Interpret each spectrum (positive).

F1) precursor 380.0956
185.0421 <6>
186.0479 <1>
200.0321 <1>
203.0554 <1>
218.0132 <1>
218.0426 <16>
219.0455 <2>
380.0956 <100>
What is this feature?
[M+Na]+ of C15H19NO9; probably HMBOA + O-Hex, COc1ccc2c(c1)OC(OC1OC(CO)C(O)C(O)C1O)C(=O)N2 or a near isomer. Retention 118 s.
Peak formulas, by exact mass: 185.0421 = C6H10NaO5+ loss of C9H9NO4; 200.0321 = C9H7NNaO3+ loss of C6H12O6; 203.0554 = C8H11O6+ loss of C7H8NNaO3; 218.0426 = C9H9NNaO4+ loss of C6H10O5; 380.0956 = precursor
Structure candidates for C15H19NO9 [M+Na]+, most likely first: HMBOA + O-Hex, COc1ccc2c(c1)OC(OC1OC(CO)C(O)C(O)C1O)C(=O)N2 0.70; cyclo-dopa 5-O-glucoside, O=C(O)C1Cc2cc(OC3OC(CO)C(O)C(O)C3O)c(O)cc2N1 0.08; O=C1Nc2ccc(CO)cc2OC1OC1OC(CO)C(O)C(O)C1O 0.03; none of these 0.19

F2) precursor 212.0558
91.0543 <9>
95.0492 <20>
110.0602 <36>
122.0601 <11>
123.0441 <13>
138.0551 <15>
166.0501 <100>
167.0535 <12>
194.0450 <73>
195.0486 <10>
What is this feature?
Likely DIMBOA, COc1ccc2c(c1)OC(O)C(=O)N2O (C9H9NO5, [M+H]+). Retention 135 s.
Peak formulas, by exact mass: 91.0543 = C7H7+ loss of C2H3NO5; 95.0492 = C6H7O+ loss of C3H3NO4; 110.0602 = C6H8NO+ loss of C3H2O4; 122.0601 = C7H8NO+ loss of C2H2O4; 123.0441 = C7H7O2+ loss of C2H3NO3; 138.0551 = C7H8NO2+ loss of C2H2O3; 166.0501 = C8H8NO3+ loss of CH2O2; 194.0450 = C9H8NO4+ loss of H2O
Structure candidates for C9H9NO5 [M+H]+, most likely first: DIMBOA, COc1ccc2c(c1)OC(O)C(=O)N2O 0.79; none of these 0.21

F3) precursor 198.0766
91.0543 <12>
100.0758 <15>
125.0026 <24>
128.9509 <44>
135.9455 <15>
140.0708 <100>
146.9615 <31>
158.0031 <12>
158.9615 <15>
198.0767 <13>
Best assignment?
Tentative composition C9H12NO4+. This scan alone may not settle the call. Some main peaks are unassigned, so the spectrum may be mixed. Retention 147 s.

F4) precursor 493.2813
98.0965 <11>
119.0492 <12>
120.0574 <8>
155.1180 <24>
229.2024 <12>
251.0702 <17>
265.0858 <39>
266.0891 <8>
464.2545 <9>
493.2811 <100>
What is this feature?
[M+H]+ of C28H36N4O4; a weak lead is O=C1C2c3cc(ccc3OC2c2ccc(O)cc2)C2CC(O)=NCCCN1CCCCNCCCN2 or something close to it. Retention 129 s.
Peak formulas, by exact mass: 98.0965 = C6H12N+; 119.0492 = C8H7O+; 120.0574 = C8H8O+•; 155.1180 = C8H15N2O+; 229.2024 = C11H25N4O+; 251.0702 = C16H11O3+; 265.0858 = C17H13O3+; 464.2545 = C27H34N3O4+ loss of CH3N; 493.2811 = precursor
Structure candidates for C28H36N4O4 [M+H]+, most likely first: O=C1C2c3cc(ccc3OC2c2ccc(O)cc2)C2CC(O)=NCCCN1CCCCNCCCN2 0.35; O=C1CC2NCCCNCCCCN(CCCN1)C(=O)C=Cc1ccc(O)c(c1)Oc1ccc2cc1 0.12; O=C1CC2NCCCNCCCCN(CCCN1)C(=O)C1c3c(cccc32)OC1c1ccc(O)cc1 0.11; O=C1CC2NCCCCNCCCN(CCCN1)C(=O)C1c3cc2ccc3OC1c1ccc(O)cc1 0.06; none of these 0.36

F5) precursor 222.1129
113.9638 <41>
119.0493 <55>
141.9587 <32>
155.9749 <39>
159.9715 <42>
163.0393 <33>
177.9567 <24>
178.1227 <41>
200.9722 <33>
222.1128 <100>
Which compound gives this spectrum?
Tentative composition C12H16NO3+. Some main peaks are unassigned, so the spectrum may be mixed. Retention 151 s.

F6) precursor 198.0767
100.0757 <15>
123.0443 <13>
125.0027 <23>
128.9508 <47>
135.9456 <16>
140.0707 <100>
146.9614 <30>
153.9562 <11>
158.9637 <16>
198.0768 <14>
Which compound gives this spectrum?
Tentative composition C9H12NO4+. This spectrum alone may not be enough to confirm it. Some main peaks are unassigned, so the spectrum may be mixed. Retention 159 s.

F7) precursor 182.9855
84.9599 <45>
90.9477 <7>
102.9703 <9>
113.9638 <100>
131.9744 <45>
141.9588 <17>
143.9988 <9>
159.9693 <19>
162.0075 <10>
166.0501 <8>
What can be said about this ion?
Reads as inorganic or metal-containing ion. Retention 148 s.

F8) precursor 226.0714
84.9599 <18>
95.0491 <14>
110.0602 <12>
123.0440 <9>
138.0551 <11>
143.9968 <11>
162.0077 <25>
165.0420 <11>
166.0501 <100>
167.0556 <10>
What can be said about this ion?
[M+H]+ of C10H11NO5; a weak lead is HDMBOA, COc1ccc2c(c1)OC(O)C(=O)N2OC or something close to it. This scan alone may not settle the call. Retention 149 s.
Peak formulas, by exact mass: 95.0491 = C6H7O+ loss of C4H5NO4; 110.0602 = C6H8NO+ loss of C4H4O4; 123.0440 = C7H7O2+ loss of C3H5NO3; 138.0551 = C7H8NO2+ loss of C3H4O3; 165.0420 = C8H7NO3+•; 166.0501 = C8H8NO3+ loss of C2H4O2
Structure candidates for C10H11NO5 [M+H]+, most likely first: HDMBOA, COc1ccc2c(c1)OC(O)C(=O)N2OC 0.15; none of these 0.85

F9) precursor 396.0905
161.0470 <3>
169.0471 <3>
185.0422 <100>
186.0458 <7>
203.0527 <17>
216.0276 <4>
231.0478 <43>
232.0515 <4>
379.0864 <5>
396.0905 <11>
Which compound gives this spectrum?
[M+Na]+ of C15H19NO10; probably DIMBOA + O-Hex, COc1ccc2c(c1)OC(OC1OC(CO)C(O)C(O)C1O)C(=O)N2O or a near isomer. Retention 124 s.
Peak formulas, by exact mass: 185.0422 = C6H10NaO5+; 203.0527 = C6H12NaO6+ loss of C9H7NO4; 231.0478 = C7H12NaO7+ loss of C8H7NO3; 396.0905 = precursor
Structure candidates for C15H19NO10 [M+Na]+, most likely first: DIMBOA + O-Hex, COc1ccc2c(c1)OC(OC1OC(CO)C(O)C(O)C1O)C(=O)N2O 0.86; none of these 0.14

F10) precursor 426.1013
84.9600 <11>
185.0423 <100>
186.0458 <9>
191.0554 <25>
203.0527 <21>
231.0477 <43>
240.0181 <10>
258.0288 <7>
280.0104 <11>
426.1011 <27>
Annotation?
C16H21NNaO11+; most likely C16H21NO11 as [M+Na]+. No structure assigned. This scan alone may not settle the call. Retention 127 s.
Peak formulas, by exact mass: 185.0423 = C6H10NaO5+; 191.0554 = C7H11O6+; 203.0527 = C6H12NaO6+; 231.0477 = C7H12NaO7+ loss of C9H9NO4; 426.1011 = precursor
Structure candidates for C16H21NO11 [M+Na]+, most likely first: COc1ccc2c(c1OC)OC(OC1OC(CO)C(O)C(O)C1O)C(=O)N2O 0.38; COc1ccc2c(c1)OC(O)(C1(O)C(O)OC(CO)C(O)C1O)C(=O)N2OC 0.04; COc1cc2c(cc1OC)N(O)C(=O)C(OC1OC(CO)C(O)C(O)C1O)O2 (in silico) 0.03; COc1c(CO)ccc2c1OC(OC1OC(CO)C(O)C(O)C1O)C(=O)N2O 0.03; none of these 0.52

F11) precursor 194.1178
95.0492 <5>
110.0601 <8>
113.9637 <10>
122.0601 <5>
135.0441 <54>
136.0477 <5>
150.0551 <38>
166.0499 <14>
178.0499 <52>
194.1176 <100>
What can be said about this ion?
C11H16NO2+; most likely C11H15NO2 as [M+H]+. No structure assigned. Retention 162 s.
Peak formulas, by exact mass: 95.0492 = C6H7O+ loss of C5H9NO; 110.0601 = C6H8NO+ loss of C5H8O; 122.0601 = C7H8NO+ loss of C4H8O; 135.0441 = C8H7O2+ loss of C3H9N; 150.0551 = C8H8NO2+ loss of C3H8; 194.1176 = precursor

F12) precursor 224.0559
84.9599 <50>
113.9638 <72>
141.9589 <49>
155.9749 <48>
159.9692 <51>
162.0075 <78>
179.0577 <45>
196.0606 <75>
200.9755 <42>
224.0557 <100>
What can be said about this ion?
Tentative composition C10H10NO5+. Some main peaks are unassigned, so the spectrum may be mixed. Retention 137 s.

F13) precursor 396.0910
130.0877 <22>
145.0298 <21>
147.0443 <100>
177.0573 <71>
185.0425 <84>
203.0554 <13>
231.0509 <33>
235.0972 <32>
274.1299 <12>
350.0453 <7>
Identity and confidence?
[M+Na]+ of C15H19NO10; a weak lead is DIMBOA + O-Hex, COc1ccc2c(c1)OC(OC1OC(CO)C(O)C(O)C1O)C(=O)N2O or something close to it. This scan alone may not settle the call. Retention 137 s.
Peak formulas, by exact mass: 147.0443 = C9H7O2+; 177.0573 = C13H7N+•; 185.0425 = C6H10NaO5+; 203.0554 = C8H11O6+ loss of C7H8NNaO4; 231.0509 = C9H11O7+ loss of C6H8NNaO3; 235.0972 = C13H15O4+ loss of C2H4NNaO6
Structure candidates for C15H19NO10 [M+Na]+, most likely first: DIMBOA + O-Hex, COc1ccc2c(c1)OC(OC1OC(CO)C(O)C(O)C1O)C(=O)N2O 0.64; none of these 0.36

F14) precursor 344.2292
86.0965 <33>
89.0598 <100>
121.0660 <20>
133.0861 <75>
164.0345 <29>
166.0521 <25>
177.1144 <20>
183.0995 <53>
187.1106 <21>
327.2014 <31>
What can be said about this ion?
Tentative composition C14H34NO8+. This scan alone may not settle the call. Retention 112 s.
Peak formulas, by exact mass: 89.0598 = C4H9O2+; 133.0861 = C6H13O3+; 177.1144 = C11H15NO+•; 187.1106 = C13H15O+ loss of CH19NO7; 327.2014 = C14H31O8+ loss of NH3

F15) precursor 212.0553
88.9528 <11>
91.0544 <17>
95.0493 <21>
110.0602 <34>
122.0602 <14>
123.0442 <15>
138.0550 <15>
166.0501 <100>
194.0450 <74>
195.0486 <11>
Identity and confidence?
Likely DIMBOA, COc1ccc2c(c1)OC(O)C(=O)N2O (C9H9NO5, [M+H]+). Class: Benzoxazines. Retention 147 s.
Peak formulas, by exact mass: 91.0544 = C7H7+ loss of C2H3NO5; 95.0493 = C6H7O+ loss of C3H3NO4; 110.0602 = C6H8NO+ loss of C3H2O4; 122.0602 = C7H8NO+ loss of C2H2O4; 123.0442 = C7H7O2+ loss of C2H3NO3; 138.0550 = C7H8NO2+ loss of C2H2O3; 166.0501 = C8H8NO3+ loss of CH2O2; 194.0450 = C9H8NO4+ loss of H2O
Structure candidates for C9H9NO5 [M+H]+, most likely first: DIMBOA, COc1ccc2c(c1)OC(O)C(=O)N2O 0.78; none of these 0.22

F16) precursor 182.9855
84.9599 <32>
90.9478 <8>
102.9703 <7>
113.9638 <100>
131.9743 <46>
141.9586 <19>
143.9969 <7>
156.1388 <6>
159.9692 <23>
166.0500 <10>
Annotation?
Reads as inorganic or metal-containing ion. Retention 115 s.

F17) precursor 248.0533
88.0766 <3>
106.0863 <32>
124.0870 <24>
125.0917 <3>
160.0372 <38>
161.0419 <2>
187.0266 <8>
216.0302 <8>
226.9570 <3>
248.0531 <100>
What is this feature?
The ion is C10H11NNaO5+. This ion alone may not settle the call. Retention 114 s.

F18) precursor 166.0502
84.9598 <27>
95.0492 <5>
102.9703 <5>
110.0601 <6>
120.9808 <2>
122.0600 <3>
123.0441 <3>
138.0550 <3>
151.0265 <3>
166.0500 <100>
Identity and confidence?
Likely calcium adduct ion: CaC2H12N3O3+. Retention 158 s.

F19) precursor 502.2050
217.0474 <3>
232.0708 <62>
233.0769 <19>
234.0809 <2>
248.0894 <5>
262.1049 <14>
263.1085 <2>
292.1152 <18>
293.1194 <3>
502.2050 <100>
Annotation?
C24H33NNaO9+; most likely C24H33NO9 as [M+Na]+. No structure assigned. Retention 147 s.
Peak formulas, by exact mass: 217.0474 = C10H10NaO4+; 232.0708 = C11H13NaO4+•; 248.0894 = C11H15NNaO4+; 262.1049 = C12H17NNaO4+; 292.1152 = C13H19NNaO5+; 502.2050 = precursor
Structure candidates for C24H33NO9 [M+Na]+, most likely first: COc1cc(C(NCCO)C(CO)Oc2c(OC)cc(C=CCO)cc2OC)cc(OC)c1O (in silico) 0.20; none of these 0.80

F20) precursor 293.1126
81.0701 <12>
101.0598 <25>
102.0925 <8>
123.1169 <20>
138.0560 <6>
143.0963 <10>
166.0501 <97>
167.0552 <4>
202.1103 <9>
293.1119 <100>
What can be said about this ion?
Formula candidates: C14H17N2O5+ (73% of fragment height). The first would be C14H16N2O5 as [M+H]+. If C14H17N2O5+: fragment formulas: 166.0501 C8H8NO3+, 138.0560 C7H8NO2+, 101.0598 C5H9O2+, 81.0701 C6H9+. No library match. Retention 159 s.

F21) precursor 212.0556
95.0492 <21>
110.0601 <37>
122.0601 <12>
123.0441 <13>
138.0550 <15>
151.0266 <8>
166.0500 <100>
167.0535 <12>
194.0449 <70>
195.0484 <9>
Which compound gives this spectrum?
Likely DIMBOA, COc1ccc2c(c1)OC(O)C(=O)N2O (C9H9NO5, [M+H]+). Retention 129 s.
Peak formulas, by exact mass: 95.0492 = C6H7O+ loss of C3H3NO4; 110.0601 = C6H8NO+ loss of C3H2O4; 122.0601 = C7H8NO+ loss of C2H2O4; 123.0441 = C7H7O2+ loss of C2H3NO3; 138.0550 = C7H8NO2+ loss of C2H2O3; 166.0500 = C8H8NO3+ loss of CH2O2; 194.0449 = C9H8NO4+ loss of H2O
Structure candidates for C9H9NO5 [M+H]+, most likely first: DIMBOA, COc1ccc2c(c1)OC(O)C(=O)N2O 0.80; none of these 0.20

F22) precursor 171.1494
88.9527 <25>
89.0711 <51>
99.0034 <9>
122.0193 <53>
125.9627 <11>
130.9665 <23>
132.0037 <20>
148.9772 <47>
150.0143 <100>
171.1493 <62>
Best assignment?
Tentative composition C9H19N2O+. This ion alone may not settle the call. Some main peaks are unassigned, so the spectrum may be mixed. Retention 147 s.

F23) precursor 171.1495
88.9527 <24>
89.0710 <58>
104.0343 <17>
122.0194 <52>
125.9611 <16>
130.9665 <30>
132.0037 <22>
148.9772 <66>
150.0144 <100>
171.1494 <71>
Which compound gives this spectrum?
Tentative composition C9H19N2O+. This spectrum alone may not be enough to confirm it. Some main peaks are unassigned, so the spectrum may be mixed. Retention 113 s.

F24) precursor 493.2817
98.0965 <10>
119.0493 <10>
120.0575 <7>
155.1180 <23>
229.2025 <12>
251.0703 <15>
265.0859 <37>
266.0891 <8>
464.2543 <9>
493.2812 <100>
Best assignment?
[M+H]+ of C28H36N4O4; a weak lead is O=C1C2c3cc(ccc3OC2c2ccc(O)cc2)C2CC(O)=NCCCN1CCCCNCCCN2 or something close to it. Class: 2-arylbenzofuran flavonoids. Retention 135 s.
Peak formulas, by exact mass: 98.0965 = C6H12N+; 119.0493 = C8H7O+; 120.0575 = C8H8O+•; 155.1180 = C8H15N2O+; 229.2025 = C11H25N4O+; 251.0703 = C16H11O3+; 265.0859 = C17H13O3+; 464.2543 = C27H34N3O4+ loss of CH3N; 493.2812 = precursor
Structure candidates for C28H36N4O4 [M+H]+, most likely first: O=C1C2c3cc(ccc3OC2c2ccc(O)cc2)C2CC(O)=NCCCN1CCCCNCCCN2 0.35; O=C1CC2NCCCNCCCCN(CCCN1)C(=O)C=Cc1ccc(O)c(c1)Oc1ccc2cc1 0.12; O=C1CC2NCCCNCCCCN(CCCN1)C(=O)C1c3c(cccc32)OC1c1ccc(O)cc1 0.11; O=C1CC2NCCCCNCCCN(CCCN1)C(=O)C1c3cc2ccc3OC1c1ccc(O)cc1 0.06; none of these 0.36

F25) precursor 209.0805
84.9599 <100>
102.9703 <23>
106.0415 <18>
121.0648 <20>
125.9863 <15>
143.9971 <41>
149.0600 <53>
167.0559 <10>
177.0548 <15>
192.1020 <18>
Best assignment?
The ion is C11H13O4+. This scan alone may not settle the call. Some main peaks are unassigned, so the spectrum may be mixed. Retention 147 s.

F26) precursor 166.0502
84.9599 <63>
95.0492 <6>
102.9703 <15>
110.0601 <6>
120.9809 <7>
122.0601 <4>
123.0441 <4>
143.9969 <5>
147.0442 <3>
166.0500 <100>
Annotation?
The ion is C8H8NO3+. Possibly formed in the source. Retention 135 s.

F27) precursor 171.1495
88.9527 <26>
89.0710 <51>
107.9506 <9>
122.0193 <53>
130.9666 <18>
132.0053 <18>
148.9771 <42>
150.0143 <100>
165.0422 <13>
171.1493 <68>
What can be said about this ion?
Tentative composition C9H19N2O+. This spectrum alone may not be enough to confirm it. Some main peaks are unassigned, so the spectrum may be mixed. Retention 159 s.

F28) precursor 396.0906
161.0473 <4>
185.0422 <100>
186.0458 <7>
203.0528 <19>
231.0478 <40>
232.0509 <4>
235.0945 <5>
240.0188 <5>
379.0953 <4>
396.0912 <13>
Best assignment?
[M+Na]+ of C15H19NO10; probably DIMBOA + O-Hex, COc1ccc2c(c1)OC(OC1OC(CO)C(O)C(O)C1O)C(=O)N2O or a near isomer. Retention 131 s.
Peak formulas, by exact mass: 185.0422 = C6H10NaO5+; 203.0528 = C6H12NaO6+ loss of C9H7NO4; 231.0478 = C7H12NaO7+ loss of C8H7NO3; 235.0945 = C11H16NaO4+ loss of C4H3NO6; 396.0912 = precursor
Structure candidates for C15H19NO10 [M+Na]+, most likely first: DIMBOA + O-Hex, COc1ccc2c(c1)OC(OC1OC(CO)C(O)C(O)C1O)C(=O)N2O 0.84; none of these 0.16

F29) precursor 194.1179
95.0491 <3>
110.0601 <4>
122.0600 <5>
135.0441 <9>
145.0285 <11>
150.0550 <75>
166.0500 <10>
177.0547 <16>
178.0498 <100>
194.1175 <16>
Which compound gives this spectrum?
Tentative composition C11H16NO2+. Some main peaks are unassigned, so the spectrum may be mixed. Retention 115 s.

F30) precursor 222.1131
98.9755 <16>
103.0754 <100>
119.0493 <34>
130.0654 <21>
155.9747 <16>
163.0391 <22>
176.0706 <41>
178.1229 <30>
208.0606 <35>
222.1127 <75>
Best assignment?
Tentative composition C12H16NO3+. Retention 116 s.
Peak formulas, by exact mass: 103.0754 = C5H11O2+ loss of C7H5NO; 119.0493 = C8H7O+ loss of C4H9NO2; 130.0654 = C9H8N+ loss of C3H8O3; 163.0391 = C9H7O3+ loss of C3H9N; 176.0706 = C10H10NO2+ loss of C2H6O; 178.1229 = C11H16NO+ loss of CO2; 222.1127 = precursor

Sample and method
Species: Zea mays with Bacillus subtilis
MS platform: Q-Exactive
Preparation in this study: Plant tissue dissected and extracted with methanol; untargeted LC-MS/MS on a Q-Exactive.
Material: corn plant tissue
Treatment: Bacillus subtilis inoculation
Extract: methanol
Study: Corn-Bacillus Interaction V
